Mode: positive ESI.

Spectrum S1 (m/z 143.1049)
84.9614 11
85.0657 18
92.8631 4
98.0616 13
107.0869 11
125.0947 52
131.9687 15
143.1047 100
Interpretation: Precursor loses H2O to 125.0947. Small ions: 85.0657 C5H9O+. No formula scored well. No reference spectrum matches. tR 106 s.

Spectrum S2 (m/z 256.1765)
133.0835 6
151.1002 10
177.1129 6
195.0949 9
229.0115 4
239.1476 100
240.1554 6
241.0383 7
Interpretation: [M+NH4]+ of C10H22O6, probably pentaethylene glycol, OCCOCCOCCOCCOCCO. A better scan would help confirm this. tR 125 s.
Peaks:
  239.1476 = C10H23O6+ (NH3 lost)
  177.1129 = C8H17O4+ from *CCOCCOCCOCCO
Chance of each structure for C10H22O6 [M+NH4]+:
  79% pentaethylene glycol, OCCOCCOCCOCCOCCO
  21% not listed

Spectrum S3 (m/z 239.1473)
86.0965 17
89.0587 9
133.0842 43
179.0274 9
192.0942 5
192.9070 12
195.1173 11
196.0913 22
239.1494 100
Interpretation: Small ions: 89.0587 C4H9O2+, 86.0965 C5H12N+. Possible markers: 89.0587 (polyethylene glycol unit), 86.0965 (leucine or isoleucine immonium). No formula scored well. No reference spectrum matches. tR 125 s.

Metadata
Species: Homo sapiens
Mass spectrometer: maXis
Preparation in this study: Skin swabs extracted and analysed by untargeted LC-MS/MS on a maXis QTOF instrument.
Material: skin swab
Clinical group: healthy
Project: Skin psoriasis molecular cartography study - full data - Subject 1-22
